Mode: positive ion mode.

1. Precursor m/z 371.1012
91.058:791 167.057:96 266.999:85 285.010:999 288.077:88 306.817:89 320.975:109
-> Likely siloxane background ion. Observed at 0.9 min.

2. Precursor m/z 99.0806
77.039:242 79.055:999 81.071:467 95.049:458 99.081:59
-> Ion C6H11O+, likely [M+H]+ of C6H10O; structure open. Observed at 1.0 min.

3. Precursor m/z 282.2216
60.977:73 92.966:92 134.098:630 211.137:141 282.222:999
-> Ion C20H28N+, likely [M+H]+ of C20H27N; structure open. A better scan would help confirm this. Observed at 1.0 min.
Annotated peaks: 282.222 = C20H28N+ (precursor); 134.098 = C9H12N+
Ranked candidates for C20H27N [M+H]+: N-phenyl-4-(2,4,4-trimethylpentan-2-yl)aniline, CC(C)(C)CC(C)(C)c1ccc(Nc2ccccc2)cc1 (0.14); DBDPA, CC(C)(C)c1ccc(Nc2ccc(C(C)(C)C)cc2)cc1 (0.03); not listed (0.83)

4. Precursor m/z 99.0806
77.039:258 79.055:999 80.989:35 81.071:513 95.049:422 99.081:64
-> Ion C6H11O+, likely [M+H]+ of C6H10O; structure open. Observed at 1.0 min.

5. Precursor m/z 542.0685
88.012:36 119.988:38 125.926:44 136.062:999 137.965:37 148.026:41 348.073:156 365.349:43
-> Ion C15H22N5O13P2+, likely [M+H]+ of C15H21N5O13P2; structure open. Class: Purine nucleotides. Observed at 1.0 min.
Annotated peaks: 136.062 = C5H6N5+

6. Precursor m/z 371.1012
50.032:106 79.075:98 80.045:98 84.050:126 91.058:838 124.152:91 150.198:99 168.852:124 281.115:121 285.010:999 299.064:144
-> Likely siloxane background ion. Observed at 1.0 min.

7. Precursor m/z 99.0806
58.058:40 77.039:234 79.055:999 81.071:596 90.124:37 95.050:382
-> Ion C6H11O+, likely [M+H]+ of C6H10O; structure open. Observed at 1.1 min.

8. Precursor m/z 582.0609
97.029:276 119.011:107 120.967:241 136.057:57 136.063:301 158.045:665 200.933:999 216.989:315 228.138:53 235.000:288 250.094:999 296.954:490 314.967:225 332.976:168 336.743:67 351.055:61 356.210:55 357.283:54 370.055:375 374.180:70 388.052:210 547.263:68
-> The ion is C15H23N5NaO14P2+. Class: Purine nucleotides. Observed at 1.1 min.
Annotated peaks: 97.029 = C5H5O2+

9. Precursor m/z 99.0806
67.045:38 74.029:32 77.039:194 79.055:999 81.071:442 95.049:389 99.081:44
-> Ion C6H11O+, likely [M+H]+ of C6H10O; structure open. Observed at 1.1 min.

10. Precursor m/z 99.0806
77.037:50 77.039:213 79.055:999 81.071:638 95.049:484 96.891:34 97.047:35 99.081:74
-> Ion C6H11O+, likely [M+H]+ of C6H10O; structure open. Observed at 1.2 min.

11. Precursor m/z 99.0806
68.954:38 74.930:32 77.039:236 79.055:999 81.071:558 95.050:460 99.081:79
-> Ion C6H11O+, likely [M+H]+ of C6H10O; structure open. Observed at 1.3 min.

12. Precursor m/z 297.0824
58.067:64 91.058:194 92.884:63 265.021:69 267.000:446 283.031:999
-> Likely iron adduct ion: FeC10H25O4S+. Observed at 1.3 min.

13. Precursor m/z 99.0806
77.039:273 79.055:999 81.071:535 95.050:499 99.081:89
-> Ion C6H11O+, likely [M+H]+ of C6H10O; structure open. Observed at 1.3 min.

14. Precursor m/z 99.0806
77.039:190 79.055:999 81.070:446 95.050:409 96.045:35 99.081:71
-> Ion C6H11O+, likely [M+H]+ of C6H10O; structure open. Observed at 1.4 min.

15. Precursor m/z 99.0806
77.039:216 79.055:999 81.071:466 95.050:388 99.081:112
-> Ion C6H11O+, likely [M+H]+ of C6H10O; structure open. Observed at 1.5 min.

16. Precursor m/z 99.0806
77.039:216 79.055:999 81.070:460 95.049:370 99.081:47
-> Ion C6H11O+, likely [M+H]+ of C6H10O; structure open. Observed at 1.5 min.

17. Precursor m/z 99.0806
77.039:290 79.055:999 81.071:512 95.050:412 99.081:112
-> Ion C6H11O+, likely [M+H]+ of C6H10O; structure open. Observed at 1.6 min.

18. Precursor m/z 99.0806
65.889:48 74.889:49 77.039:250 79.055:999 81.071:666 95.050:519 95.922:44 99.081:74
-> Ion C6H11O+, likely [M+H]+ of C6H10O; structure open. Observed at 1.7 min.

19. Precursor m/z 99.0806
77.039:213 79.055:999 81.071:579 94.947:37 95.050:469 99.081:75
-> Ion C6H11O+, likely [M+H]+ of C6H10O; structure open. Observed at 1.8 min.

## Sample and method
MS platform: Thermo Fusion
Sample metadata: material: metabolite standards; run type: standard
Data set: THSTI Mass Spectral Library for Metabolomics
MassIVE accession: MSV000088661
